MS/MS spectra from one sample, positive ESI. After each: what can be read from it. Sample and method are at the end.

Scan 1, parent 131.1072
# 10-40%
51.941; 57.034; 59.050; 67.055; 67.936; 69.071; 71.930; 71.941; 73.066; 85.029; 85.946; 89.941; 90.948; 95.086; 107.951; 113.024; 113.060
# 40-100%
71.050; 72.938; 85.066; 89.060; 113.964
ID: Ion C7H15O2+, likely [M+H]+ of C7H14O2; structure open. Some main peaks are unassigned, so the spectrum may be mixed. tR 31 s.

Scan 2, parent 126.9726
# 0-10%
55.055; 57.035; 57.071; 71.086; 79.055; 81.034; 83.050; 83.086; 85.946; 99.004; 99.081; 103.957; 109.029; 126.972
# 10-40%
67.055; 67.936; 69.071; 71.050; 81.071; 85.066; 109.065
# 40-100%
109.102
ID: Not annotated. tR 35 s.

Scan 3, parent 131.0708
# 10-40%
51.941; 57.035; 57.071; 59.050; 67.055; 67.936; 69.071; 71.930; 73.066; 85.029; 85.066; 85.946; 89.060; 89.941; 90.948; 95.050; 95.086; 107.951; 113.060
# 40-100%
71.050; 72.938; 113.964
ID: Precursor loses H2O to 113.060, C2H2O to 89.060, CH2O2 to 85.066, C2H4O2 to 71.050. Fragments with one fitting formula: 113.060 C6H9O2+, 89.060 C4H9O2+, 85.066 C5H9O+, 85.029 C4H5O2+, 73.066 C4H9O+, 71.050 C4H7O+, 69.071 C5H9+, 67.055 C5H7+, 59.050 C3H7O+. Possible markers: 89.060 (polyethylene glycol unit). tR 40 s.

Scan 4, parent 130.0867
# 0-10%
55.055 [C4H7+ (loss of C2H5NO2)]; 56.059; 57.035 [C3H5O+ (loss of C3H7NO)]; 57.071 [C4H9+ (loss of C2H3NO2)]; 59.050 [C3H7O+ (loss of C3H5NO)]; 67.055 [C5H7+ (loss of CH5NO2)]; 69.071 [C5H9+ (loss of CH3NO2)]; 70.943; 71.930; 72.938; 85.029; 89.060 [C4H9O2+ (loss of C2H3N)]; 107.951; 111.969; 113.060 [C6H9O2+ (loss of NH3)]
# 10-40%
70.074; 71.050 [C4H7O+ (loss of C2H5NO)]; 85.066 [C5H9O+ (loss of CH3NO)]; 89.941
# 40-100%
84.045 [C4H6NO+ (loss of C2H6O)]; 84.082 [C5H10N+ (loss of CH2O2)]; 130.087 [C6H12NO2+ precursor]
ID: Ion C6H12NO2+, likely [M+H]+ of C6H11NO2; structure open. Confidence 0.88. tR 55 s.

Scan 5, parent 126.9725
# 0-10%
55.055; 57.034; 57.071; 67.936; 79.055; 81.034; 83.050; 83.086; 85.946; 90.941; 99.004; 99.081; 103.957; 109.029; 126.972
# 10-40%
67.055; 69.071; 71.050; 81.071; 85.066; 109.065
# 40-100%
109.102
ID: Unassigned. tR 58 s.

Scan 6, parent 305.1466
# 0-10%
84.045 [C4H6NO+]; 114.056; 116.071 [C5H10NO2+ (loss of C6H11N3O4)]; 130.051 [C5H8NO3+ (*C(=O)CCC(N)C(=O)O)]; 133.098 [C5H13N2O2+ (loss of C6H8N2O4)]; 135.023; 164.985; 173.039; 181.098; 258.979; 270.110 [C11H16N3O5+ (loss of H2O + NH3)]; 305.143
# 10-40%
70.066 [C4H8N+]; 113.072 [C5H9N2O+ (loss of C6H12N2O5)]; 115.087 [C5H11N2O+ (loss of C6H10N2O5)]; 176.104 [C6H14N3O3+ (*NC(CCCNC(N)=O)C(=O)O)]; 213.003; 225.088 [C10H13N2O4+ (loss of CH8N2O2)]; 271.093; 288.120 [C11H18N3O6+ (loss of NH3)]
# 40-100%
159.077 [C6H11N2O3+ (*C(CCCNC(N)=O)C(=O)O)]; 209.061
ID: [M+H]+ of C11H20N4O6, probably gamma-glutamylcitrulline, NC(=O)NCCCC(NC(=O)CCC(N)C(=O)O)C(=O)O. Likely class: Carboxylic acids and derivatives. Confidence 0.73. tR 70 s.
Structure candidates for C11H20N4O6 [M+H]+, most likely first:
- gamma-glutamylcitrulline, NC(=O)NCCCC(NC(=O)CCC(N)C(=O)O)C(=O)O (73%)
- not listed (27%)

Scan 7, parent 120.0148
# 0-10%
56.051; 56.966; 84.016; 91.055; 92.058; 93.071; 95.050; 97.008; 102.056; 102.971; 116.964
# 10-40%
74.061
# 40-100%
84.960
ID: Unknown. tR 135 s.

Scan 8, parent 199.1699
# 0-10%
55.936; 71.050 [C4H7O+ (loss of C8H16O)]; 71.087 [C5H11+ (loss of C7H12O2)]; 81.071 [C6H9+ (loss of C6H14O2)]; 85.102 [C6H13+ (loss of C6H10O2)]; 93.071 [C7H9+ (loss of C5H14O2)]; 95.086 [C7H11+ (loss of C5H12O2)]; 106.905; 107.086 [C8H11+ (loss of C4H12O2)]; 111.081 [C7H11O+ (loss of C5H12O)]; 121.102 [C9H13+ (loss of C3H10O2)]; 128.951; 163.149 [C12H19+ (loss of 2 H2O)]; 166.946; 175.987
# 10-40%
55.055 [C4H7+ (loss of C8H16O2)]; 57.071 [C4H9+ (loss of C8H14O2)]; 83.086 [C6H11+ (loss of C6H12O2)]; 97.102 [C7H13+ (loss of C5H10O2)]; 183.913
# 40-100%
69.071 [C5H9+ (loss of C7H14O2)]; 111.117 [C8H15+ (loss of C4H8O2)]
ID: Ion C12H23O2+, likely [M+H]+ of C12H22O2; structure open. Confidence 0.84. tR 139 s.

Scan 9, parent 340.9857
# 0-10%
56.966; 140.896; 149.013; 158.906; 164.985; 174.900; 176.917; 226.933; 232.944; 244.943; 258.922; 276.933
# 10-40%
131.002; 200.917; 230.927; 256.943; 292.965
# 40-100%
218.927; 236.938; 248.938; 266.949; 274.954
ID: Likely inorganic or metal-containing ion. Confidence 0.80. tR 169 s.

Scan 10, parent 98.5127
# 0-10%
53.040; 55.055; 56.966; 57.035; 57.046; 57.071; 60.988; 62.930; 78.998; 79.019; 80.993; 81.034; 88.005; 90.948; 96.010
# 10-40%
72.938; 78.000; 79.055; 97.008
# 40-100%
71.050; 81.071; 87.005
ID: Unknown. tR 181 s.

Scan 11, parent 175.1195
# 0-10%
72.082 [C4H10N+ (loss of C2H5N3O2)]; 90.949; 101.061; 111.045; 112.088 [C5H10N3+ (loss of CH5NO2)]; 112.977; 115.076; 115.087 [C5H11N2O+ (loss of CH4N2O)]; 133.950; 144.967; 146.975; 156.977; 157.110 [C6H13N4O+ (loss of H2O)]
# 10-40%
60.057; 113.072 [C5H9N2O+ (loss of CH6N2O)]; 126.956; 130.098 [C5H12N3O+ (loss of CH3NO)]; 158.093 [C6H12N3O2+ (loss of NH3)]
# 40-100%
70.066 [C4H8N+ (loss of C2H7N3O2)]; 116.071 [C5H10NO2+ (*CCCC(N)C(=O)O)]; 159.077; 175.120 [C6H15N4O2+ precursor]
ID: [M+H]+ of C6H14N4O2, probably Arginine, NC(N)=NCCCC(N)C(=O)O. Confidence 0.84. tR 200 s.
Structure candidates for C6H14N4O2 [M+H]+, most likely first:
- Arginine, NC(N)=NCCCC(N)C(=O)O (84%)
- not listed (16%)

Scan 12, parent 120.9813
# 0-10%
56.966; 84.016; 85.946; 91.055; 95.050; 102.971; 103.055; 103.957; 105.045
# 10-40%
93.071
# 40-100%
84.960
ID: Likely calcium adduct ion: CaCH5O4+. Confidence 0.77. tR 201 s.

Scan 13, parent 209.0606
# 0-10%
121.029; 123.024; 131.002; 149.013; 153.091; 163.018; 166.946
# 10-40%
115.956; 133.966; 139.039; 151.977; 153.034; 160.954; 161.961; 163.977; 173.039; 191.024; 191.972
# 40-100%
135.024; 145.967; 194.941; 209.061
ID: Precursor loses 2 H2O to 173.039, C2H6O to 163.018. tR 255 s.

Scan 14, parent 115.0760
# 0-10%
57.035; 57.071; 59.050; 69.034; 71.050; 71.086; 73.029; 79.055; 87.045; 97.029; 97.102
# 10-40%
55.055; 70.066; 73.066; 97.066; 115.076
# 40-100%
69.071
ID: Precursor loses H2O to 97.066, C2H2O to 73.066, CH2O2 to 69.071, C2H4O2 to 55.055. Fragments with one fitting formula: 97.066 C6H9O+, 73.066 C4H9O+, 70.066 C4H8N+, 69.071 C5H9+. tR 275 s.

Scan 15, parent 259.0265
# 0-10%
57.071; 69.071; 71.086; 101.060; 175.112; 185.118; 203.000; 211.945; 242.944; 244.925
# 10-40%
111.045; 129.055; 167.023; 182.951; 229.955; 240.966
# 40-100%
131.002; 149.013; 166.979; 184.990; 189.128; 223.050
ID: Likely metal adduct ion. Confidence 0.57. tR 299 s.

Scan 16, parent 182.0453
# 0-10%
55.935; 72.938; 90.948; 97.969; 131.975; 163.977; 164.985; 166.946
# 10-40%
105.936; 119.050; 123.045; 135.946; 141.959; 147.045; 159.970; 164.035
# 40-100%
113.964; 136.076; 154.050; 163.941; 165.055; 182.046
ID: Tentative composition C8H8NO4+. This spectrum alone may not be enough to confirm it. Some main peaks are unassigned, so the spectrum may be mixed. tR 364 s.

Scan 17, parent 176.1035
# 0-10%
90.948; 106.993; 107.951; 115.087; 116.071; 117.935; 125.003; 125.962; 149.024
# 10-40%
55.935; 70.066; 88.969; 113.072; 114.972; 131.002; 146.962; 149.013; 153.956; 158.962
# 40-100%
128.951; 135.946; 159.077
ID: The ion is C6H14N3O3+. Some main peaks are unassigned, so the spectrum may be mixed. tR 382 s.

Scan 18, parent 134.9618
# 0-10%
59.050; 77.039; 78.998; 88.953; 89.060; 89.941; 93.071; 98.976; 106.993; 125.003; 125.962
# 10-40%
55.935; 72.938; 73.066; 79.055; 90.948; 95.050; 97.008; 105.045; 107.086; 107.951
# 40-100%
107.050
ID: Likely iron adduct ion: FeCH5NO3+. Confidence 0.97. tR 409 s.

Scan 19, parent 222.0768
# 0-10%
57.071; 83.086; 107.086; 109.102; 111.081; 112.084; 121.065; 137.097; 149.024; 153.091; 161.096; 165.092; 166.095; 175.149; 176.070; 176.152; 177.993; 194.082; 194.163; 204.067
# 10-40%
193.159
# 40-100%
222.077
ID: Tentative composition C11H12NO4+. tR 420 s.

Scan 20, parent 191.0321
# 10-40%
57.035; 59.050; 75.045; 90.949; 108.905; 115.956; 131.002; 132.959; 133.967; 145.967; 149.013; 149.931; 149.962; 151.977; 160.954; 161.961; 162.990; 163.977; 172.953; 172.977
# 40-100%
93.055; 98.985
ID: Likely inorganic or metal-containing ion. Confidence 0.80. tR 421 s.

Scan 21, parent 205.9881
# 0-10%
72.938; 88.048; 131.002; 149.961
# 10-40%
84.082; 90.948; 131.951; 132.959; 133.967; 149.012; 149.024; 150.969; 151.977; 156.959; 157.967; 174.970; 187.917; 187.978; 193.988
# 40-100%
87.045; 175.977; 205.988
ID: Likely inorganic or metal-containing ion. Confidence 0.80. tR 423 s.

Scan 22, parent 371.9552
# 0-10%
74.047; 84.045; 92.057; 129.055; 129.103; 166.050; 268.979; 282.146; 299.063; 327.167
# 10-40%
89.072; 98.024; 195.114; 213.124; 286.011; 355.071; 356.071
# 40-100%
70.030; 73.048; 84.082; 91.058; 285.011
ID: Fragments with one fitting formula: 129.103 C6H13N2O+, 129.055 C6H9O3+, 98.024 C4H4NO2+, 89.072 C3H9N2O+, 84.082 C5H10N+, 84.045 C4H6NO+, 70.030 C3H4NO+. Possible markers: 84.082 (lysine or pipecolate immonium). tR 436 s.

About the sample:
Sample origin: Mus musculus
Instrument: Q-Exactive
Study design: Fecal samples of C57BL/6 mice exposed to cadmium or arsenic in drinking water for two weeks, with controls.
Run details: strain: C57BL/6; medium: drinking water; time: 2 weeks exposure; method: nanoLC Q-Exactive positive DDA; material: feces
Project: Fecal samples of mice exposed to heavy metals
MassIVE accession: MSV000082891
